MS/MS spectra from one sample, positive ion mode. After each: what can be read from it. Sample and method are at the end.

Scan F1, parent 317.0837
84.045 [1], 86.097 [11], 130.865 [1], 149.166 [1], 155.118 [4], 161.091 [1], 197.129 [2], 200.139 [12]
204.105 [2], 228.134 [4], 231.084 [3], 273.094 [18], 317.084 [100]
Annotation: Precursor loses CO2 to 273.094, C3H2O3 to 231.084. Low-mass fragments fit 161.091 C6H13N2O3+, 86.097 C5H12N+, 84.045 C4H6NO+. Often a marker: 86.097 (leucine or isoleucine immonium); isomers are possible. Eluted at 0.6 min.

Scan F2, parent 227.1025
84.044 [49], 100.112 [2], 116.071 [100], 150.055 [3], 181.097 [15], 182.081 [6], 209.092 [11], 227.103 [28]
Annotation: [M+H]+ of C10H14N2O4; a weak lead is PyroGlu-Pro, O=C1CCC(C(=O)N2CCCC2C(=O)O)N1 or something close to it. Likely class: Carboxylic acids and derivatives. Eluted at 0.5 min.
Chance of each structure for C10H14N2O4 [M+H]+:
  PyroGlu-Pro, O=C1CCC(C(=O)N2CCCC2C(=O)O)N1 (0.53)
  CC1=NC(C(=O)N2CCCC2C(=O)O)CO1 (0.05)
  Cyclo(Pro-Glu), O=C(O)CCC1NC(=O)C2CCCN2C1=O (0.03)
  not listed (0.39)
Peak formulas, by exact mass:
  84.044: C4H6NO+
  116.071: C5H10NO2+
  181.097: C9H13N2O2+ (loss of CH2O2)
  182.081: C9H12NO3+ (loss of CH3NO)
  209.092: C10H13N2O3+ (loss of H2O)
  227.103: C10H15N2O4+ (precursor)

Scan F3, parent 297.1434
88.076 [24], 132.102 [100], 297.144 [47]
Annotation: Tentative composition C12H22N2NaO5+. Another ion of the same compound would help confirm this. Eluted at 0.5 min.
Peak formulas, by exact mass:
  88.076: C4H10NO+
  132.102: C6H14NO2+
  297.144: C12H22N2NaO5+ (precursor)

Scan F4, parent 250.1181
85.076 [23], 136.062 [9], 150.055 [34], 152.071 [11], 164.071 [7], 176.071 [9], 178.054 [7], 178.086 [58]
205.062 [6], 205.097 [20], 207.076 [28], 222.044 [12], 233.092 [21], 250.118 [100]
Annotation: Tentative composition C12H16N3O3+. A better scan would help confirm this. Eluted at 0.5 min.
Peak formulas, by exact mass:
  85.076: C4H9N2+
  150.055: C8H8NO2+
  152.071: C8H10NO2+ (loss of C4H6N2O)
  164.071: C9H10NO2+ (loss of C3H6N2O)
  176.071: C10H10NO2+ (loss of C2H6N2O)
  178.086: C10H12NO2+ (loss of C2H4N2O)
  205.062: C10H9N2O3+ (loss of C2H7N)
  205.097: C11H13N2O2+ (loss of CH3NO)
  207.076: C10H11N2O3+ (loss of C2H5N)
  233.092: C12H13N2O3+ (loss of NH3)
  250.118: C12H16N3O3+ (precursor)

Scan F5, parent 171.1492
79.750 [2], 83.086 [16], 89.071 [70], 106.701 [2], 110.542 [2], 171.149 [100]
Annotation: Likely formula C9H18N2O ([M+H]+, ion C9H19N2O+). Eluted at 0.4 min.
Chance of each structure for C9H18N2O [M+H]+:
  2-amino-N-cyclohexylpropanamide, CC(N)C(=O)NC1CCCCC1 (0.04)
  2-(methylamino)-N-(1-methylcyclopentyl)acetamide, CNCC(=O)NC1(C)CCCC1 (0.04)
  1-Cyclohexyl-3-ethylurea, CCNC(=O)NC1CCCCC1 (0.04)
  not listed (0.88)
Peak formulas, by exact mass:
  83.086: C6H11+ (loss of C3H8N2O)
  89.071: C3H9N2O+ (loss of C6H10)
  171.149: C9H19N2O+ (precursor)

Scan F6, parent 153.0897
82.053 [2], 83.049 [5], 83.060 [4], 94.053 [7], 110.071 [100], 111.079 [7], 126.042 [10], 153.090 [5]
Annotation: Likely formula C9H12O2 ([M+H]+, ion C9H13O2+). Eluted at 0.1 min.

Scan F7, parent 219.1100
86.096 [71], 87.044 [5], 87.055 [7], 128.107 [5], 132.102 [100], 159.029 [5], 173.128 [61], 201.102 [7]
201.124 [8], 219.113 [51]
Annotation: Low-mass fragments fit 87.055 C3H7N2O+, 87.044 C4H7O2+, 86.096 C5H12N+. Often a marker: 86.096 (leucine or isoleucine immonium); isomers are possible. Eluted at 0.6 min.

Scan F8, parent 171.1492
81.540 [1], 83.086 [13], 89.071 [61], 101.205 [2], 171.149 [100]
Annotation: Likely formula C9H18N2O ([M+H]+, ion C9H19N2O+). Eluted at 0.3 min.
Chance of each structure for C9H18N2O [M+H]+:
  2-amino-N-cyclohexylpropanamide, CC(N)C(=O)NC1CCCCC1 (0.04)
  2-(methylamino)-N-(1-methylcyclopentyl)acetamide, CNCC(=O)NC1(C)CCCC1 (0.04)
  1-Cyclohexyl-3-ethylurea, CCNC(=O)NC1CCCCC1 (0.04)
  not listed (0.88)
Peak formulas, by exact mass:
  83.086: C6H11+ (loss of C3H8N2O)
  89.071: C3H9N2O+ (loss of C6H10)
  171.149: C9H19N2O+ (precursor)

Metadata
Organism: Zea mays
Instrument: Q-Exactive
Preparation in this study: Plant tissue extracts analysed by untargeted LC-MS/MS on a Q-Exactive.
Sample metadata: treatment: uninoculated control; time: time point T3; material: sprout
Title: Corn Time Laps II
